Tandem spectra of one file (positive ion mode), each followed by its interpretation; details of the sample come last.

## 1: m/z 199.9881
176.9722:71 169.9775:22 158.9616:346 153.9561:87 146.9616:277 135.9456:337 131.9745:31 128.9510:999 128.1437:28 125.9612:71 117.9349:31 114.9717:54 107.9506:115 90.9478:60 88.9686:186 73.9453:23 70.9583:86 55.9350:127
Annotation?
Likely inorganic or metal-containing ion. Retention time: 232 s.

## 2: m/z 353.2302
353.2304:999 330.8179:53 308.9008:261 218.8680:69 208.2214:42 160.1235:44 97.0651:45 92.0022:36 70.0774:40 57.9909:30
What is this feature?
Ion formula probably C18H34NaO5+. This scan alone may not settle the call. Retention time: 236 s.

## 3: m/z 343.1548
280.8683:62 239.1288:41[C13H19O4+] 208.8829:79 164.0791:127 163.0756:999[C10H11O2+] 135.0179:21 133.0861:27 106.0369:43 105.0337:738[C7H5O+] 81.0702:29
Annotation?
[M+H]+ of C20H22O5; best candidate, uncertain: Di(propylene glycol) dibenzoate, CC(COCC(C)OC(=O)c1ccccc1)OC(=O)c1ccccc1. Likely class: Benzene and substituted derivatives. Retention time: 233 s.
Candidates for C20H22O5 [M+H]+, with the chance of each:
Di(propylene glycol) dibenzoate, CC(COCC(C)OC(=O)c1ccccc1)OC(=O)c1ccccc1 (0.55)
2-(2-benzoyloxypropoxy)propyl benzoate, CC(COC(=O)c1ccccc1)OCC(C)OC(=O)c1ccccc1 (0.15)
2-(1-benzoyloxypropan-2-yloxy)propyl benzoate, CC(COC(=O)c1ccccc1)OC(C)COC(=O)c1ccccc1 (0.05)
3-(3-benzoyloxypropoxy)propyl benzoate, O=C(OCCCOCCCOC(=O)c1ccccc1)c1ccccc1 (0.04)
1-(1-benzoyloxypropoxy)propyl benzoate, CCC(OC(=O)c1ccccc1)OC(CC)OC(=O)c1ccccc1 (0.04)
other (0.17)

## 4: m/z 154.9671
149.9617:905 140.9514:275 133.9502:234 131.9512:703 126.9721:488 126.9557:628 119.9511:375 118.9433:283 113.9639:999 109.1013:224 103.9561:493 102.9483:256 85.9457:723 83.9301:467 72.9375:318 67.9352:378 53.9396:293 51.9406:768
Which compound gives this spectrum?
Likely inorganic or metal-containing ion. Retention time: 225 s.

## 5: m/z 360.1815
164.0791:104 163.0756:999[C10H11O2+] 123.0810:21 105.0337:385[C7H5O+] 85.0287:37
What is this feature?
[M+NH4]+ of C20H22O5; best candidate, uncertain: Di(propylene glycol) dibenzoate, CC(COCC(C)OC(=O)c1ccccc1)OC(=O)c1ccccc1. Likely class: Benzene and substituted derivatives. Retention time: 227 s.
Candidates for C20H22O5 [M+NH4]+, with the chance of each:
Di(propylene glycol) dibenzoate, CC(COCC(C)OC(=O)c1ccccc1)OC(=O)c1ccccc1 (0.62)
2-(2-benzoyloxypropoxy)propyl benzoate, CC(COC(=O)c1ccccc1)OCC(C)OC(=O)c1ccccc1 (0.14)
2-(1-benzoyloxypropan-2-yloxy)propyl benzoate, CC(COC(=O)c1ccccc1)OC(C)COC(=O)c1ccccc1 (0.06)
3-(3-benzoyloxypropoxy)propyl benzoate, O=C(OCCCOCCCOC(=O)c1ccccc1)c1ccccc1 (0.04)
other (0.14)

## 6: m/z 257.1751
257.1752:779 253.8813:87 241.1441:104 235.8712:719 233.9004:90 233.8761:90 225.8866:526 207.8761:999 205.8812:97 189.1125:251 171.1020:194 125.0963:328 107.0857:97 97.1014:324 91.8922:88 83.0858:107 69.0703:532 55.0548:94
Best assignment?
Ion formula probably C14H25O4+. Retention time: 225 s.

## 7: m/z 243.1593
243.1596:999[precursor] 238.8788:171 233.9006:262 226.1807:417 225.1493:225[C13H21O3+ loss of H2O] 221.9312:349 207.1385:156[C13H19O2+ loss of 2 H2O] 189.1277:265[C13H17O+ loss of 3 H2O] 179.1431:397[C12H19O+ loss of CH2O2 + H2O] 171.1173:186[C13H15+ loss of H8O4] 161.1327:661[C12H17+ loss of CH6O4] 137.1326:173[C10H17+] 133.1013:181[C10H13+] 107.0858:159[C8H11+] 105.0700:165[C8H9+] 95.0857:365[C7H11+] 83.0858:187[C6H11+] 81.0701:221[C6H9+]
Annotation?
Tentatively the lipid FA 13:2;O2 (C13H22O4, [M+H]+). Retention time: 229 s.

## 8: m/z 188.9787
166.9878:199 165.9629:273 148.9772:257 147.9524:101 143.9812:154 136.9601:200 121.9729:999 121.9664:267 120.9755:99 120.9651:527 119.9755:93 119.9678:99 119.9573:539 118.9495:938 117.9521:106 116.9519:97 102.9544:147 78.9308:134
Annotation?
Likely inorganic or metal-containing ion. Retention time: 230 s.

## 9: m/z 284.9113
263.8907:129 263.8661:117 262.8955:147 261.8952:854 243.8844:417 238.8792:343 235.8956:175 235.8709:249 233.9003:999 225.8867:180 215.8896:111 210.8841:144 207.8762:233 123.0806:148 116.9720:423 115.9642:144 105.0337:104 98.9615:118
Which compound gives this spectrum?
Likely inorganic or metal-containing ion. Retention time: 229 s.

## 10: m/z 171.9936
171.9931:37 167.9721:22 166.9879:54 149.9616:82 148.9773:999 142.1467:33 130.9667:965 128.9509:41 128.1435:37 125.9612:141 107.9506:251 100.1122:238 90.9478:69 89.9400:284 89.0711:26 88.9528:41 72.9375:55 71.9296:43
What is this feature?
Likely inorganic or metal-containing ion. Retention time: 236 s.

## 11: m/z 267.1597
267.1594:999[precursor] 249.1490:390[C15H21O3+ loss of H2O] 231.1385:116[C15H19O2+ loss of 2 H2O] 221.1541:489[C14H21O2+ loss of CH2O2] 220.9065:550 220.8849:110 203.1432:119[C14H19O+ loss of CH2O2 + H2O] 202.8956:284 193.1588:99[C13H21O+ loss of C2H2O3] 192.9116:184 175.1483:357[C13H19+ loss of C2H4O4] 163.0759:251[C10H11O2+] 151.1123:124[C10H15O+] 123.0804:101[C8H11O+] 119.0857:171[C9H11+] 105.0336:211[C7H5O+] 95.0856:191[C7H11+] 81.0701:126[C6H9+]
Which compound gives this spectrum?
Likely formula C15H22O4 ([M+H]+, ion C15H23O4+). Retention time: 232 s.
Candidates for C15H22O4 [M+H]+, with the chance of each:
CC(C(=O)O)=C1CCC2(C)CCC(O)C(C)C2C1=O (0.10)
other (0.90)

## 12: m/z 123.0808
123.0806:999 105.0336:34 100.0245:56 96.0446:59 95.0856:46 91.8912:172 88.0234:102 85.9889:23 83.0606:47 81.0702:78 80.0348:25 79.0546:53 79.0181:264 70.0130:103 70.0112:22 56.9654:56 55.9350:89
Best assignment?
Likely formula C8H10O ([M+H]+, ion C8H11O+). Retention time: 226 s.

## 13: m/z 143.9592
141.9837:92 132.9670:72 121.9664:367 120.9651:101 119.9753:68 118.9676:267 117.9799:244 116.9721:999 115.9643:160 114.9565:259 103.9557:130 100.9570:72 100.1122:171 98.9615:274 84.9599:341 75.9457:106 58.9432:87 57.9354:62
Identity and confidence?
Likely inorganic or metal-containing ion. Retention time: 226 s.

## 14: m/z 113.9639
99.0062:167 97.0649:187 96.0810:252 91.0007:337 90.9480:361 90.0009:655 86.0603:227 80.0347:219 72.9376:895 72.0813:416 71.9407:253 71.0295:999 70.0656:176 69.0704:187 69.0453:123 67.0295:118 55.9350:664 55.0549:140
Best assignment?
No confident match or formula. Retention time: 224 s.

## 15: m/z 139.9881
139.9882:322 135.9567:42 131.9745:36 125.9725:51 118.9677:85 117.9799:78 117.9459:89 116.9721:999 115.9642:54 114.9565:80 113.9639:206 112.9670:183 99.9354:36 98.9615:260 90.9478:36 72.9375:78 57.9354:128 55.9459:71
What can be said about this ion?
Likely inorganic or metal-containing ion. Retention time: 237 s.

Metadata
Organism or sample type: Mus musculus
Instrument: Q Exactive
Study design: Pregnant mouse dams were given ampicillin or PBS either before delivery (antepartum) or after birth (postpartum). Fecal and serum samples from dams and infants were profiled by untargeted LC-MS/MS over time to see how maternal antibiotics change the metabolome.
Method: C18 positive mode DDA Q Exactive
Material: serum
Project: Maternal Infant Mouse Antibiotics
